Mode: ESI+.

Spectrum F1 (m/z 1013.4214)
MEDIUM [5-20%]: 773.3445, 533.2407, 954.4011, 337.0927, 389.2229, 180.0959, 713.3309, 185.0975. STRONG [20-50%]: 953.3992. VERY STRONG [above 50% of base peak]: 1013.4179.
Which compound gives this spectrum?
Ion formula probably C46H70NaO23+. This scan alone may not settle the call. Estimated probability 0.79. RT 313 s.
Peak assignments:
337.0927: C16H17O8+
713.3309: C33H54NaO15+
954.4011: C44H67NaO21+•
1013.4179: C46H70NaO23+ (precursor)

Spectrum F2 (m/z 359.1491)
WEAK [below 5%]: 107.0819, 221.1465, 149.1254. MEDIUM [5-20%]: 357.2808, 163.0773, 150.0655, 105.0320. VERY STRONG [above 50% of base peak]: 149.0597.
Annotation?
Tentatively Triethylene glycol dibenzoate, O=C(OCCOCCOCCOC(=O)c1ccccc1)c1ccccc1 (C20H22O6, [M+H]+). This scan alone may not settle the call. Estimated probability 0.64. RT 318 s.
Candidates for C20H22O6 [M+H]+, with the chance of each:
Triethylene glycol dibenzoate, O=C(OCCOCCOCCOC(=O)c1ccccc1)c1ccccc1 0.64
none of these 0.36
Peak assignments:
149.0597: C9H9O2+

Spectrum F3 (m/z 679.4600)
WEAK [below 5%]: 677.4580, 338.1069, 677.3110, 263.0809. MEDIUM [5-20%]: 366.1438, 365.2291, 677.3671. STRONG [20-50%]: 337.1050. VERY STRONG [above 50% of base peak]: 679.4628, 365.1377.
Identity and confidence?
Ion formula probably C33H68NaO12+. Another ion of the same compound would help confirm this. RT 309 s.

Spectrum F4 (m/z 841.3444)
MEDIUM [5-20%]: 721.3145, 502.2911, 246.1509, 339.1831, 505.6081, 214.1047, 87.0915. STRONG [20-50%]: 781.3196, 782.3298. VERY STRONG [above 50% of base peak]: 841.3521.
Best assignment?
Neutral losses: C2H4O2 to 781.3196. By mass alone: 87.0915 C4H11N2+. No formula scored well. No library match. RT 296 s.

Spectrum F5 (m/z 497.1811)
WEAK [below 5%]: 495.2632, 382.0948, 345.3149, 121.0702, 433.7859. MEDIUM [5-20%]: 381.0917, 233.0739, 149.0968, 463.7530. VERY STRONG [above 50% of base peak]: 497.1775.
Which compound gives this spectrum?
Ion formula probably C25H30NaO9+. This scan alone may not settle the call. RT 296 s.

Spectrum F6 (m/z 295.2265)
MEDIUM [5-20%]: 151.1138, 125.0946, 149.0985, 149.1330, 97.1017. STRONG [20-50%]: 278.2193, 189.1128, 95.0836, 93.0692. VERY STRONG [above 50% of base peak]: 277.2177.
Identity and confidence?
Ion formula C18H31O3+; adduct and structure open. Some main peaks are unassigned, so the spectrum may be mixed. RT 307 s.

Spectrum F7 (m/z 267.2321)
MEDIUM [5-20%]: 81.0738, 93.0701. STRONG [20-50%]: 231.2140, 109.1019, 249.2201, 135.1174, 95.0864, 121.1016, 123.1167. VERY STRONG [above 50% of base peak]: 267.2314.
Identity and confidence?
Ion formula C17H31O2+; adduct and structure open. RT 304 s.

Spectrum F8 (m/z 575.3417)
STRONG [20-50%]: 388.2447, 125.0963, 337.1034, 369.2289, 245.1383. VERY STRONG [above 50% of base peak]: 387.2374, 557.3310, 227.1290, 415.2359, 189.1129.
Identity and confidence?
Ion formula probably C29H51O11+. This scan alone may not settle the call. RT 299 s.

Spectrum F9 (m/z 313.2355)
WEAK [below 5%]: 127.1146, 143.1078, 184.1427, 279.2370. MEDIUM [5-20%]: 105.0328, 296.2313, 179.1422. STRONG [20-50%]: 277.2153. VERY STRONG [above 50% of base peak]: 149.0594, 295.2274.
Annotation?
Ion C18H33O4+, likely [M+H]+ of C18H32O4; structure open. Estimated probability 0.80. RT 309 s.
Peak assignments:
105.0328: C7H5O+
149.0594: C9H9O2+
179.1422: C12H19O+
277.2153: C18H29O2+
295.2274: C18H31O3+

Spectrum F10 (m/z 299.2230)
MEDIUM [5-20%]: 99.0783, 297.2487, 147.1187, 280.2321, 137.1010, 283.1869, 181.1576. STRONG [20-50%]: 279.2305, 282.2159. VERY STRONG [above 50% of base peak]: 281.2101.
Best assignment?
Ion formula probably C17H31O4+. This scan alone may not settle the call. Some main peaks are unassigned, so the spectrum may be mixed. RT 309 s.

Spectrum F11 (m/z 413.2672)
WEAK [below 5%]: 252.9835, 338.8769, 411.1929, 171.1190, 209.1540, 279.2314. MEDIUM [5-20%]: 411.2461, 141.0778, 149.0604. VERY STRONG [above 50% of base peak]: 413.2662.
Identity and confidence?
Ion formula probably C24H38NaO4+. This scan alone may not settle the call. RT 296 s.

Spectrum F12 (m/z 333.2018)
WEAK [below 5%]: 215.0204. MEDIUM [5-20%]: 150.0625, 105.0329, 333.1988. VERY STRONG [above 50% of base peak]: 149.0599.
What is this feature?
Ion C18H30NaO4+, likely [M+Na]+ of C18H30O4; structure open. Another ion of the same compound would help confirm this. Estimated probability 0.74. RT 322 s.
Peak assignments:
105.0329: C7H5O+
149.0599: C9H9O2+

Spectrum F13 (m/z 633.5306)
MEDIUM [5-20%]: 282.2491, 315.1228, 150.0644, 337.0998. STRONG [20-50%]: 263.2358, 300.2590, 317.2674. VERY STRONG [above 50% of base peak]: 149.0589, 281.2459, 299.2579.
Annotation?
Ion formula probably C36H73O8+. Estimated probability 0.67. RT 320 s.
Peak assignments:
149.0589: C9H9O2+
263.2358: C18H31O+
281.2459: C18H33O2+
299.2579: C18H35O3+
317.2674: C18H37O4+

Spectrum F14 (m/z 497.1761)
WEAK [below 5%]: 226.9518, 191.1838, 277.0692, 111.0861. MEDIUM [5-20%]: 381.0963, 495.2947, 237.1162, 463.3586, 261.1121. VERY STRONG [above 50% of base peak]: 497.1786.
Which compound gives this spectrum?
Ion formula probably C25H30NaO9+. This scan alone may not settle the call. RT 298 s.

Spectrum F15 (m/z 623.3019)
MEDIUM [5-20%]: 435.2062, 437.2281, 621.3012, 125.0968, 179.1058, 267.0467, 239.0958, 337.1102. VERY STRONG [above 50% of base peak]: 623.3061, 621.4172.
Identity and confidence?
By mass alone: 125.0968 C8H13O+. No formula scored well. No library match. RT 297 s.

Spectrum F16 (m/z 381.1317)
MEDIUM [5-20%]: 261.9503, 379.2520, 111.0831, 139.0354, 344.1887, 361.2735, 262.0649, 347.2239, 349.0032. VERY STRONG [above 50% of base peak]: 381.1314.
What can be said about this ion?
Ion formula probably C20H22NaO6+. This scan alone may not settle the call. RT 307 s.

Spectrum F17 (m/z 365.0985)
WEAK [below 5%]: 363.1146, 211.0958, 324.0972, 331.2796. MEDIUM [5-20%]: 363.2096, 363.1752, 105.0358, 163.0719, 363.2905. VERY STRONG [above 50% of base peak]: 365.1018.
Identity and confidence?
Ion formula probably C19H18NaO6+. This scan alone may not settle the call. RT 298 s.

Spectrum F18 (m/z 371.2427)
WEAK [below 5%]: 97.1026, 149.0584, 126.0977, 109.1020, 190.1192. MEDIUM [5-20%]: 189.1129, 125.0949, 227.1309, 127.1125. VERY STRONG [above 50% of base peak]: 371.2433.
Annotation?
Ion formula probably C20H35O6+. This scan alone may not settle the call. RT 324 s.

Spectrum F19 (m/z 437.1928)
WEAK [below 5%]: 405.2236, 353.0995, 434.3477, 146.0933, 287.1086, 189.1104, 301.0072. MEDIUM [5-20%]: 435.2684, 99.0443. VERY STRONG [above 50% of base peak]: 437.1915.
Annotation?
Ion formula probably C24H30NaO6+. This scan alone may not settle the call. RT 302 s.

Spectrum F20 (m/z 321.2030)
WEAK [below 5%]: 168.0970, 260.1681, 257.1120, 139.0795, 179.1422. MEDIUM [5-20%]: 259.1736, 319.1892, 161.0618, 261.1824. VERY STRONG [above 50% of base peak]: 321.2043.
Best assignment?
Ion formula probably C17H30NaO4+. Another ion of the same compound would help confirm this. RT 308 s.

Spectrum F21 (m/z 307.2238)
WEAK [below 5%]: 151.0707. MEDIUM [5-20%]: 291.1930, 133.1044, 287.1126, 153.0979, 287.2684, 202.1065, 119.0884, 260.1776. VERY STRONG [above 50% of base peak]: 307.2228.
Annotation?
Ion formula C17H32NaO3+; adduct and structure open. Another ion of the same compound would help confirm this. RT 303 s.

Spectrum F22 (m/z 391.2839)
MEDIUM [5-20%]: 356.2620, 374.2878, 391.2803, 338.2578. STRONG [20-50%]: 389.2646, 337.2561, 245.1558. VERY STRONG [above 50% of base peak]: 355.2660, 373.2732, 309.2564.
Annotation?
Ion formula C24H39O4+; adduct and structure open. RT 295 s.

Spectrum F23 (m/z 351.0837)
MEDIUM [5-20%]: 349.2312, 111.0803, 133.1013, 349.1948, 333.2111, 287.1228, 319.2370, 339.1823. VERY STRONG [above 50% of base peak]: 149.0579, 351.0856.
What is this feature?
Ion formula probably C18H16NaO6+. Estimated probability 0.86. RT 319 s.
Peak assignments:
111.0803: C7H11O+
133.1013: C10H13+
149.0579: C7H10NaO2+
351.0856: C18H16NaO6+ (precursor)

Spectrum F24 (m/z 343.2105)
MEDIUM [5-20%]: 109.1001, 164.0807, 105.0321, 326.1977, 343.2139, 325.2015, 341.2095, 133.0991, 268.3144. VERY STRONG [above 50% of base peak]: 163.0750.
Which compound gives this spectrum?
Ion formula probably C18H31O6+. This scan alone may not settle the call. Estimated probability 0.83. RT 306 s.
Candidates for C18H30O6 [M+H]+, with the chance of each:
CCCC1(O)C(CC)C(=O)C(C(=O)OCC)C(C)C1C(=O)OCC 0.06
COC1COC(=O)CCCC(C)C(OC)COC(=O)CC=CC1C 0.05
none of these 0.89
Peak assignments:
109.1001: C8H13+
163.0750: C10H11O2+
325.2015: C18H29O5+
343.2139: C18H31O6+ (precursor)

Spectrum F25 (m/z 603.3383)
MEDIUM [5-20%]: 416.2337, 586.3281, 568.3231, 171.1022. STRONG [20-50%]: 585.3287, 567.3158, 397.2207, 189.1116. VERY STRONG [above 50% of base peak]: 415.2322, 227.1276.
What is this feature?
Ion formula probably C30H51O12+. RT 305 s.
Peak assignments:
171.1022: C9H15O3+
189.1116: C9H17O4+
227.1276: C12H19O4+
397.2207: C21H33O7+
415.2322: C21H35O8+
567.3158: C30H47O10+
568.3231: C30H48O10+•
585.3287: C30H49O11+

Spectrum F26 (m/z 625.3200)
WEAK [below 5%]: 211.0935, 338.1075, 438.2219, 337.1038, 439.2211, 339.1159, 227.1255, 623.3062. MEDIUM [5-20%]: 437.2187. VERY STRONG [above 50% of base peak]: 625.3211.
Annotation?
Ion formula probably C30H50NaO12+. Estimated probability 0.55. RT 304 s.
Candidates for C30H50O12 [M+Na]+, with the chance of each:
CC(CC(=O)O)OC1OC(COC(=O)C(C)(C)C)C(OC(=O)C(C)(C)C)C(OC(=O)C(C)(C)C)C1OC(=O)C(C)(C)C 0.14
none of these 0.86
Peak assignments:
211.0935: C9H16NaO4+
227.1255: C10H20NaO4+
437.2187: C23H33O8+
625.3211: C30H50NaO12+ (precursor)

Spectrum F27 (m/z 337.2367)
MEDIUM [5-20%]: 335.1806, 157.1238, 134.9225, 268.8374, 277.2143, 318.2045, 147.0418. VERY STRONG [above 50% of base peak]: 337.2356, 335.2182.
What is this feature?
Ion formula probably C18H34NaO4+. This scan alone may not settle the call. RT 309 s.

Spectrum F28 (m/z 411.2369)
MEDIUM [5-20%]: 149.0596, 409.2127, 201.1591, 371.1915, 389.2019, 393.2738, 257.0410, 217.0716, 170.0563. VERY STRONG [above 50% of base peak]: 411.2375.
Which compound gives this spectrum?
No formula scored well. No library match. RT 319 s.

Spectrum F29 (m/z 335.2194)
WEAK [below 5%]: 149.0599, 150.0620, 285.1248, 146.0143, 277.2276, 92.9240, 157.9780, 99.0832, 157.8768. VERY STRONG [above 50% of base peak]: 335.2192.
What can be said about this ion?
Ion formula C18H32NaO4+; adduct and structure open. This scan alone may not settle the call. RT 307 s.

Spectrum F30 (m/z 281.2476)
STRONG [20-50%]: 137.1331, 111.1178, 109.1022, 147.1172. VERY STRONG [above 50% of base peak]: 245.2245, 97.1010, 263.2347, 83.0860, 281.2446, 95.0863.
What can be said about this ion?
Ion formula C18H33O2+; adduct and structure open. This scan alone may not settle the call. RT 320 s.

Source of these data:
Source: Homo sapiens
Acquired on: maXis
Study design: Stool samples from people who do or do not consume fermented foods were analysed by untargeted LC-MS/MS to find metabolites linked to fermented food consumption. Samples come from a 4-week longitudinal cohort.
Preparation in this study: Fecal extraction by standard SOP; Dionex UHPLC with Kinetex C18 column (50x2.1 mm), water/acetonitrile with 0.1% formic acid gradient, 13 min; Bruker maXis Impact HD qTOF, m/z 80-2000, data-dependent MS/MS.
Material: feces
Study: Danone fermentation study
